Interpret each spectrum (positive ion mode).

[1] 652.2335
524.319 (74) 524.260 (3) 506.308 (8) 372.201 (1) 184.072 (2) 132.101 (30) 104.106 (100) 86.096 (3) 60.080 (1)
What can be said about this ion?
Small ions: 132.101 C6H14NO2+, 104.106 C5H14NO+. Commonly read as 104.106 (choline), though other structures fit. No confident formula. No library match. RT 7.5 min.

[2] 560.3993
217.179 (3) 177.111 (18) [C8H17O4+] 173.153 (9) [C10H21O2+] 157.133 (7) 134.089 (5) 133.085 (67) [C6H13O3+] 131.070 (3) 130.086 (4) 129.127 (8) [C8H17O+] 117.090 (9) [C6H13O2+] 107.070 (8) [C4H11O3+] 90.062 (4) 89.059 (100) [C4H9O2+] 87.044 (7) [C4H7O2+] 86.104 (3) 85.101 (38) [C6H13+] 73.064 (5) [C4H9O+] 69.069 (3)
What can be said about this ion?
[M+NH4]+ of C26H54O11; best candidate, uncertain: CCCCCCOCCOCCOCCOCCOCCOCCOCCOCCOCCOCCO. Class: Organooxygen compounds. Confidence 0.52. RT 7.5 min.
Ranked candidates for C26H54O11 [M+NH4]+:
- CCCCCCOCCOCCOCCOCCOCCOCCOCCOCCOCCOCCO 52%
- CCC(C)CCOCCOCCOCCOCCOCCOCCOCCOCCOCCOCCO (in silico) 3%
- other 45%

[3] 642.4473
642.445 (81) [precursor] 625.438 (35) 624.434 (100) [C37H58N3O5+] 607.428 (14) 606.424 (37) [C37H56N3O4+] 527.345 (9) [C31H47N2O5+] 318.205 (15) [C19H28NO3+] 300.195 (9) [C19H26NO2+] 290.210 (30) [C18H28NO2+] 272.200 (32) [C18H26NO+] 184.132 (8) [C10H18NO2+] 182.153 (11) [C11H20NO+] 168.137 (16) [C10H18NO+] 166.122 (68) [C10H16NO+] 164.143 (37) [C11H18N+] 162.127 (9) [C11H16N+] 150.127 (15) [C10H16N+] 98.096 (14) [C6H12N+]
What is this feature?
Ion C37H60N3O6+, likely [M+H]+ of C37H59N3O6; structure open. Confidence 0.70. RT 7.6 min.

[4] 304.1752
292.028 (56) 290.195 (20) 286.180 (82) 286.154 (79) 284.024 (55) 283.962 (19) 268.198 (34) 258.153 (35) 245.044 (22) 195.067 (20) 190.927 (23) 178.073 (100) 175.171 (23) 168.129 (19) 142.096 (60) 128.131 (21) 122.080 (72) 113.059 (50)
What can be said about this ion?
Tentative composition C14H26NO6+. This scan alone may not settle the call. RT 7.6 min.

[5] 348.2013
331.154 (4) 330.207 (10) 330.173 (3) 316.160 (1) 312.164 (2) 312.127 (9) 302.179 (3) 294.241 (5) 256.264 (6) 240.266 (2) 218.048 (1) 186.136 (1) 177.091 (1) 113.059 (100) [C6H9O2+] 101.123 (1) 91.054 (3) 85.892 (1) 73.002 (1)
Which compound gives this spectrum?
Tentative composition C16H30NO7+. This scan alone may not settle the call. Confidence 0.83. RT 7.6 min.

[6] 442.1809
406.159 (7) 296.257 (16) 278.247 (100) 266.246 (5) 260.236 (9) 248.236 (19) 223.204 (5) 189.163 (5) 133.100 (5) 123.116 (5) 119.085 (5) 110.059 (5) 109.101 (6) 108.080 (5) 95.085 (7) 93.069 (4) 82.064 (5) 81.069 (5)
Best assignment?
Small ions: 109.101 C8H13+, 108.080 C7H10N+, 95.085 C7H11+, 81.069 C6H9+. Formula candidates: C21H33NO5PS+ (89% of fragment height). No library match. RT 7.7 min.

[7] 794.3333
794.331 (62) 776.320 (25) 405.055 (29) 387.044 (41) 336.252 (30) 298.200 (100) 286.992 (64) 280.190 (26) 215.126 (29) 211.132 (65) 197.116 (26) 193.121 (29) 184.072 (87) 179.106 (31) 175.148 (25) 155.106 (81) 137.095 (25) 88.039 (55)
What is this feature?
Losses from the precursor: H2O to 776.320. Small ions: 155.106 C9H15O2+, 137.095 C9H13O+, 88.039 C3H6NO2+. No confident formula. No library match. RT 7.7 min.

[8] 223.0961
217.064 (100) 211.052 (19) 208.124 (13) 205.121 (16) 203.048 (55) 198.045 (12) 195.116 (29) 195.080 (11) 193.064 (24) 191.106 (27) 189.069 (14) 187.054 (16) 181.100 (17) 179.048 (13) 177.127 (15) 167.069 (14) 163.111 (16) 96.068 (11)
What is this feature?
The ion is C12H15O4+. This scan alone may not settle the call. RT 7.8 min.

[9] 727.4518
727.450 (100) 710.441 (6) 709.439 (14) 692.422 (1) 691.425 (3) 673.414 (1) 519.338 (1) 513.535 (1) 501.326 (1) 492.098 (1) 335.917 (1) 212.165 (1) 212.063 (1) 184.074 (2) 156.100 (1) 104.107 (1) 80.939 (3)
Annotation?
Ion C41H63N2O9+, likely [M+H]+ of C41H62N2O9; structure open. RT 7.8 min.

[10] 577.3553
577.352 (100) [precursor] 506.336 (7) 505.332 (30) [C24H50NaO9+] 412.285 (1) 112.111 (3) 111.099 (1) 110.096 (4) 104.106 (1)
What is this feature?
Ion C27H54NaO11+, likely [M+Na]+ of C27H54O11; structure open. Confidence 0.72. RT 7.8 min.
Ranked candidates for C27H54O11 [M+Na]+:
- CCCCCCCCOCCOCCOCCOCCOCCOCCOCCOCCOCCC(=O)O 51%
- other 49%

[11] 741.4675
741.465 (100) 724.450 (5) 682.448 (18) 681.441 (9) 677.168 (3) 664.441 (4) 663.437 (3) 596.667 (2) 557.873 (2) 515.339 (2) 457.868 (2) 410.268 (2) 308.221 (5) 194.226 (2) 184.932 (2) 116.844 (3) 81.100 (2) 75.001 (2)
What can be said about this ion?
Tentative composition C45H66NaO7+. This scan alone may not settle the call. RT 7.8 min.

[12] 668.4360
668.434 (100) [precursor] 650.417 (3) 632.407 (2) 537.395 (9) 536.452 (1) 536.392 (62) [C31H54NO6+] 519.386 (3) 518.381 (27) [C31H52NO5+] 501.368 (1) 500.371 (6) [C31H50NO4+] 462.355 (1) 444.345 (2) 312.217 (3) 294.205 (1) 253.179 (1) 238.180 (2) 184.073 (1) 156.101 (3) [C8H14NO2+]
Annotation?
Tentative composition C36H62NO10+. This scan alone may not settle the call. Confidence 0.87. RT 7.8 min.

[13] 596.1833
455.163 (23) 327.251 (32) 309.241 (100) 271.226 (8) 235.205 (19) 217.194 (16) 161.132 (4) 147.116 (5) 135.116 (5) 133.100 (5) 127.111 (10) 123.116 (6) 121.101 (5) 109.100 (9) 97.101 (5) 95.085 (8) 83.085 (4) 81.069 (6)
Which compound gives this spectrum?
Losses from the precursor: C2H8NO4P to 455.163. Small ions: 135.116 C10H15+, 127.111 C8H15O+, 123.116 C9H15+, 121.101 C9H13+, 109.100 C8H13+, 97.101 C7H13+, 95.085 C7H11+, 81.069 C6H9+. No confident formula. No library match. RT 8.0 min.

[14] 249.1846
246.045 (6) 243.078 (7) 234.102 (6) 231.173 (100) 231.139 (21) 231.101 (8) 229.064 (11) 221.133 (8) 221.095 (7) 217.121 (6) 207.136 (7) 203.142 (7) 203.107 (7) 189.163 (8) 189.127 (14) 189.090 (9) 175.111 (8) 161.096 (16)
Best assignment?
Losses from the precursor: H2O to 231.173. Formula candidates: C16H25O2+ (51% of fragment height). Top candidate: [M+H]+ of C16H24O2. Under C16H25O2+: assigned ions: 231.173 C16H23O+, 207.136 C13H19O2+, 203.142 C14H19O+, 189.163 C14H21+, 189.127 C13H17O+, 175.111 C12H15O+, 161.096 C11H13O+. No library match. RT 8.0 min.

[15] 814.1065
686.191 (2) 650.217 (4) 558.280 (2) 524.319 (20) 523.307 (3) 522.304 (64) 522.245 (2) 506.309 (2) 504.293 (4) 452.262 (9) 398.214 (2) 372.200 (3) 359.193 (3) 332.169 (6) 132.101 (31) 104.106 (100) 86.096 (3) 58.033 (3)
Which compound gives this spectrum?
Small ions: 132.101 C6H14NO2+, 104.106 C5H14NO+. Commonly read as 104.106 (choline), though other structures fit. No confident formula. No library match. RT 8.0 min.

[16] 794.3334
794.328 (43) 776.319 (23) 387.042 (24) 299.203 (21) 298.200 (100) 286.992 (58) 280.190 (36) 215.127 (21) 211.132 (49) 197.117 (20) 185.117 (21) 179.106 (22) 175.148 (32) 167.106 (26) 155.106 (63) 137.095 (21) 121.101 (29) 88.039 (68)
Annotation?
Losses from the precursor: H2O to 776.319. Small ions: 167.106 C10H15O2+, 155.106 C9H15O2+, 137.095 C9H13O+, 121.101 C9H13+, 88.039 C3H6NO2+. No confident formula. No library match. RT 8.1 min.

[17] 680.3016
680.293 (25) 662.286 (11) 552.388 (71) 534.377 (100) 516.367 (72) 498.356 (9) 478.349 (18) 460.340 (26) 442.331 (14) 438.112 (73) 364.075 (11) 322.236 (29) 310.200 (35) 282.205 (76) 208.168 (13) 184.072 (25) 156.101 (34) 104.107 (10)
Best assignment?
Small ions: 156.101 C8H14NO2+, 104.107 C5H14NO+. No confident formula. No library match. RT 8.1 min.

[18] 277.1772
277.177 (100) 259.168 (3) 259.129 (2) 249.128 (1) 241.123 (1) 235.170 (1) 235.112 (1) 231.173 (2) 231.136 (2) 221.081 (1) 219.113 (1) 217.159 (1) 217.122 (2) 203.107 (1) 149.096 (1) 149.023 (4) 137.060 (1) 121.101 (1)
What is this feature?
The ion is C15H26NaO3+. This ion alone may not settle the call. RT 8.1 min.

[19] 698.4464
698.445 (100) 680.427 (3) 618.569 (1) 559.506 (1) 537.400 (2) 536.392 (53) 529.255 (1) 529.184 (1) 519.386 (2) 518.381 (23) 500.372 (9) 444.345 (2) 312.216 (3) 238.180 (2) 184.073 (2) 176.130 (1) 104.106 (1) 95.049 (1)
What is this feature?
Losses from the precursor: C6H10O5 to 536.392, C6H12O6 to 518.381. No confident formula. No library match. RT 8.1 min.

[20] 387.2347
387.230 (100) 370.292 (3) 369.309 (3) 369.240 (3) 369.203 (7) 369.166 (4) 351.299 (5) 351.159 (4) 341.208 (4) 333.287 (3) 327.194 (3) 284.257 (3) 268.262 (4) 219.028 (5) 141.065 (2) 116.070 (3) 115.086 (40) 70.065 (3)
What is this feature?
Small ions: 141.065 C6H9N2O2+, 116.070 C5H10NO2+, 115.086 C5H11N2O+, 70.065 C4H8N+. No confident formula. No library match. RT 8.1 min.

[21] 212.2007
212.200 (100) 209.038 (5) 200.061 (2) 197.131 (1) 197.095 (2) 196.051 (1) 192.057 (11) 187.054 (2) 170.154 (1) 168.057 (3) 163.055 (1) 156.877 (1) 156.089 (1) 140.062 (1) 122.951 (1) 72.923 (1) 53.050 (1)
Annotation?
Tentative composition C13H26NO+. This scan alone may not settle the call. RT 8.2 min.

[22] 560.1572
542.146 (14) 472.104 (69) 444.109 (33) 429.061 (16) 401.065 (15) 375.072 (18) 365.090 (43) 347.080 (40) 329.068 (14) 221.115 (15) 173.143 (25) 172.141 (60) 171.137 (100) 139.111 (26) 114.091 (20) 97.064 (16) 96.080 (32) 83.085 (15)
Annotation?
Losses from the precursor: H2O to 542.146. Small ions: 171.137 C10H19O2+, 139.111 C9H15O+, 114.091 C6H12NO+, 97.064 C6H9O+, 96.080 C6H10N+, 83.085 C6H11+. No confident formula. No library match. RT 8.2 min.

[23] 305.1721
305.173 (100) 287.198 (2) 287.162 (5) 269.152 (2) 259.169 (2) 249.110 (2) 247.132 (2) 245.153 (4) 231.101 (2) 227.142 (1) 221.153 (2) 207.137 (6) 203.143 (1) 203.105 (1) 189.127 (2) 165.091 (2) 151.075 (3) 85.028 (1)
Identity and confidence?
Small ions: 85.028 C4H5O2+. No confident formula. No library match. RT 8.3 min.

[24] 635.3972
635.395 (100) [precursor] 617.359 (1) 584.484 (1) 564.376 (5) 563.451 (1) 563.373 (27) [C27H56NaO10+] 508.320 (1) 505.327 (1) 184.072 (1) 104.106 (1)
Annotation?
Ion C30H60NaO12+, likely [M+Na]+ of C30H60O12; structure open. This ion alone may not settle the call. Confidence 0.90. RT 8.3 min.

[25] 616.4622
580.337 (8) 489.360 (12) 488.356 (68) 471.343 (9) 470.345 (42) 452.332 (8) 236.148 (69) [C10H22NO5+] 233.173 (8) 175.132 (27) [C9H19O3+] 157.121 (4) [C9H17O2+] 144.101 (5) 135.101 (5) [C6H15O3+] 133.085 (5) [C6H13O3+] 117.090 (100) [C6H13O2+] 115.075 (14) [C6H11O2+] 104.106 (5) 59.049 (56) [C3H7O+] 57.033 (6) [C3H5O+]
What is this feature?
The ion is C30H66NO11+. Class: Organooxygen compounds. This scan alone may not settle the call. Confidence 0.97. RT 8.4 min.

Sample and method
Source given for the study: environmental samples
Mass spectrometer: LTQ Orbitrap Elite
Material: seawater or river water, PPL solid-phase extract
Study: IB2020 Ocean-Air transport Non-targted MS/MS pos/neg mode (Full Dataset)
